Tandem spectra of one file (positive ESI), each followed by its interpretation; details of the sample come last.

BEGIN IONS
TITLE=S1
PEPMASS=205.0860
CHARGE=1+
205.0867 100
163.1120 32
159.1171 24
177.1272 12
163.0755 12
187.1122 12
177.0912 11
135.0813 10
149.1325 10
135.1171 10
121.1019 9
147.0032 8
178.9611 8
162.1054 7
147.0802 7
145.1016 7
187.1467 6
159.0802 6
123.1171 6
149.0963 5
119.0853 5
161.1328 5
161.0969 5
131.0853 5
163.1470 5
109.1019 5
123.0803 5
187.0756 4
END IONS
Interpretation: Ion formula probably C12H13O3+. This scan alone may not settle the call. Retention 13.3 min.

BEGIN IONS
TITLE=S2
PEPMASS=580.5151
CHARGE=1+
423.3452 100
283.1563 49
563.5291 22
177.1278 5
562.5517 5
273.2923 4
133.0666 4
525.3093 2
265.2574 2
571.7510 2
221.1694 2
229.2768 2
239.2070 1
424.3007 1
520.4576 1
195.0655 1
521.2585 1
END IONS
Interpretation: Ion formula probably C32H70NO7+. This scan alone may not settle the call. Much of the strong signal is not assigned to this ion. Retention 13.2 min.

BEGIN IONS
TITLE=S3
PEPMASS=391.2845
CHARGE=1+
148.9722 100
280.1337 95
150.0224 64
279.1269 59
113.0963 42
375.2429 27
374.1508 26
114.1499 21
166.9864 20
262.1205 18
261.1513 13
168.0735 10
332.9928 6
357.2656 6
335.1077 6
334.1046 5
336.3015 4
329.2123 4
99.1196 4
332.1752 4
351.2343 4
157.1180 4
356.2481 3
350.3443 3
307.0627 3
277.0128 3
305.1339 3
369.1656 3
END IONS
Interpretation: Ion formula probably C24H39O4+. Much of the strong signal is not assigned to this ion. Retention 13.3 min.

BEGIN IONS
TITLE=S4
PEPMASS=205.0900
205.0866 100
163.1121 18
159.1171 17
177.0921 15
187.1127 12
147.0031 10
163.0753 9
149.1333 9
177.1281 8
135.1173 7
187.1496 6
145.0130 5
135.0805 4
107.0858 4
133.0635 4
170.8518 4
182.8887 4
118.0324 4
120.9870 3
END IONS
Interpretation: Not annotated. Retention 14.0 min.

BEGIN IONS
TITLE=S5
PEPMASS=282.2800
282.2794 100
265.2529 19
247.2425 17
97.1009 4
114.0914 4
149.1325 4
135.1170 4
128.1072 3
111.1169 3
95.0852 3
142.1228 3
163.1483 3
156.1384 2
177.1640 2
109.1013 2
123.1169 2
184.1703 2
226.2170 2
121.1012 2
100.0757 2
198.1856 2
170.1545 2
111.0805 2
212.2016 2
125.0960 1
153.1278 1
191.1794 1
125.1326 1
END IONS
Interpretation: A weak lead: FA 18:1 amide, C18H35NO, [M+H]+. Estimated probability 0.54. Retention 13.8 min.

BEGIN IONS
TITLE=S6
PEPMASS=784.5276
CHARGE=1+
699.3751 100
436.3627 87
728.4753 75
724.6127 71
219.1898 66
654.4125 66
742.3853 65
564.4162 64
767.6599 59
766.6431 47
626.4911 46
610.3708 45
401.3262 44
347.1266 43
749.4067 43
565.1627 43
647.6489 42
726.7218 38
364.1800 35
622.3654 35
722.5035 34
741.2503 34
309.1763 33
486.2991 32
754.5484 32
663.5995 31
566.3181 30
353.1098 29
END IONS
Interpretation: Ion formula probably C48H70N3O6+. Another ion of the same compound would help confirm this. Retention 14.2 min.

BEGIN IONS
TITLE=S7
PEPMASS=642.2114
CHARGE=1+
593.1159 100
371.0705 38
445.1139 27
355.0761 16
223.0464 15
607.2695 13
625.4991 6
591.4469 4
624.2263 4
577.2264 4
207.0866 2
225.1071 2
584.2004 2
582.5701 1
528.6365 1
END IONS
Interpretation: Reads as siloxane background ion. This scan alone may not settle the call. Estimated probability 0.93. Retention 13.0 min.

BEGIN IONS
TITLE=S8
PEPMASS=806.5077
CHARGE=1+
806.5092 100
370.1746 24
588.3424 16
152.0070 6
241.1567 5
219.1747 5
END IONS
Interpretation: Tentatively CC(C)Cc1cc(Cn2c(=O)n(Cc3cc(CC(C)C)c(O)c(C(C)(C)C)c3)c(=O)n(Cc3cc(CC(C)C)c(O)c(C(C)(C)C)c3)c2=O)cc(C(C)(C)C)c1O or a related isomer (C48H69N3O6, [M+Na]+). Estimated probability 0.51. Retention 14.2 min.
Chance of each structure for C48H69N3O6 [M+Na]+: Irganox 3114, CC(C)(C)c1cc(Cn2c(=O)n(Cc3cc(C(C)(C)C)c(O)c(C(C)(C)C)c3)c(=O)n(Cc3cc(C(C)(C)C)c(O)c(C(C)(C)C)c3)c2=O)cc(C(C)(C)C)c1O 0.30; CC(C)Cc1cc(Cn2c(=O)n(Cc3cc(CC(C)C)c(O)c(C(C)(C)C)c3)c(=O)n(Cc3cc(CC(C)C)c(O)c(C(C)(C)C)c3)c2=O)cc(C(C)(C)C)c1O 0.03; other 0.67

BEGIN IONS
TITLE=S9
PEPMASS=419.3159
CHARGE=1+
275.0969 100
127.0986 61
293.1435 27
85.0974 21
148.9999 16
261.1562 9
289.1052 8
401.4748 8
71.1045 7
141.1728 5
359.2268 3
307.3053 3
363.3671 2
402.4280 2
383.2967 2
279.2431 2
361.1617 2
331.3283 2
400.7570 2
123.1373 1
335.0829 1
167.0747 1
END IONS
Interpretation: Ion formula probably C26H43O4+. This scan alone may not settle the call. Much of the strong signal is not assigned to this ion. Retention 13.6 min.

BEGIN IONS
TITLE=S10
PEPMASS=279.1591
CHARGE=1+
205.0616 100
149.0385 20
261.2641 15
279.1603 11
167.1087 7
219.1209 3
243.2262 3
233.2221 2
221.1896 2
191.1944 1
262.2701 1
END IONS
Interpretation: The ion is C16H23O4+. This scan alone may not settle the call. Much of the strong signal is not assigned to this ion. Retention 13.3 min.

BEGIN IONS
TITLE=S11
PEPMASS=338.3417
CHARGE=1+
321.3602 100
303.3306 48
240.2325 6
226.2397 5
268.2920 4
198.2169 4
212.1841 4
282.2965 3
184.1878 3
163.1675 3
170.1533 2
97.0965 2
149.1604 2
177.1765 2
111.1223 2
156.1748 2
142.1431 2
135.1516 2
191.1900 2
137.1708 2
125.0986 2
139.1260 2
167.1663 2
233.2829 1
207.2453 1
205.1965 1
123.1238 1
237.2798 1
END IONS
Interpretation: Ion formula probably C22H44NO+. This scan alone may not settle the call. Much of the strong signal is not assigned to this ion. Retention 13.8 min.

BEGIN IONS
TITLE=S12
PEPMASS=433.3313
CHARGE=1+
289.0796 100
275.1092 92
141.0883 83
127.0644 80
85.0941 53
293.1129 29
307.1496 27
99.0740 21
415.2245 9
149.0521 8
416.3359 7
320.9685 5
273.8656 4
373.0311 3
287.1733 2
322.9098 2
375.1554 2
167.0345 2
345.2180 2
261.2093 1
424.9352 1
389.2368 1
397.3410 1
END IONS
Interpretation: Ion formula probably C27H45O4+. This scan alone may not settle the call. Much of the strong signal is not assigned to this ion. Retention 14.2 min.

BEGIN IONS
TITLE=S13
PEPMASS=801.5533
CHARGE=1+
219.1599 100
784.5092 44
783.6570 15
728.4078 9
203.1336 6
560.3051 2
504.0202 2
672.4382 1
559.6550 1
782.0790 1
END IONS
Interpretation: [M+NH4]+ of C48H69N3O6; best candidate, uncertain: Irganox 3114, CC(C)(C)c1cc(Cn2c(=O)n(Cc3cc(C(C)(C)C)c(O)c(C(C)(C)C)c3)c(=O)n(Cc3cc(C(C)(C)C)c(O)c(C(C)(C)C)c3)c2=O)cc(C(C)(C)C)c1O. This scan alone may not settle the call. Estimated probability 0.62. Retention 14.1 min.
Chance of each structure for C48H69N3O6 [M+NH4]+: Irganox 3114, CC(C)(C)c1cc(Cn2c(=O)n(Cc3cc(C(C)(C)C)c(O)c(C(C)(C)C)c3)c(=O)n(Cc3cc(C(C)(C)C)c(O)c(C(C)(C)C)c3)c2=O)cc(C(C)(C)C)c1O 0.62; other 0.38

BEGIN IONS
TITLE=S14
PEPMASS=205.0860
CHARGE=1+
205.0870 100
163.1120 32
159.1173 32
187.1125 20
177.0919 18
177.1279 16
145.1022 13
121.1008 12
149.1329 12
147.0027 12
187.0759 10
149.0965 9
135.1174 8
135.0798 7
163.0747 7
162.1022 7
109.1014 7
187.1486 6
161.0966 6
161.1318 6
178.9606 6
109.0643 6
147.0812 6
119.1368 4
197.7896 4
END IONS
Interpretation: Ion formula probably C12H13O3+. This scan alone may not settle the call. Retention 12.7 min.

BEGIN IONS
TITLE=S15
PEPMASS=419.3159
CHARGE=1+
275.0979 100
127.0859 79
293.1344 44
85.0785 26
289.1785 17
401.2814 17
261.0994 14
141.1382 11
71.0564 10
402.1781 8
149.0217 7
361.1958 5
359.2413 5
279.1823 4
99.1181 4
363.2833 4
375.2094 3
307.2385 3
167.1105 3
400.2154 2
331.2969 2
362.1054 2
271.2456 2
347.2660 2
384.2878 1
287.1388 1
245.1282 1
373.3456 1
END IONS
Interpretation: The ion is C26H43O4+. This scan alone may not settle the call. Much of the strong signal is not assigned to this ion. Retention 13.1 min.

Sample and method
Instrument: LTQ Velos ETD
Method: LC-MS/MS lipidomics, positive mode
Run type: pooled QC
Project: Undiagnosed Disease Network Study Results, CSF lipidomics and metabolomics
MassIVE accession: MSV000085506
